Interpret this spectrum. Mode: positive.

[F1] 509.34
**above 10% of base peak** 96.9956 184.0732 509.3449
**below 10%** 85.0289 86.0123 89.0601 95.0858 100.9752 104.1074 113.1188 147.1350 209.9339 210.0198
Fragments with one fitting formula: 104.1074 C5H14NO+, 89.0601 C4H9O2+. RT = 22.3 min

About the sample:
Organism: Theonella swinhoei
Instrument: Q Exactive
Preparation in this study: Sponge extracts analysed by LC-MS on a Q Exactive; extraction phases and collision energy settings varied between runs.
Material: sponge tissue
Title: Theonella swinhoei (white chemotype)
Accession: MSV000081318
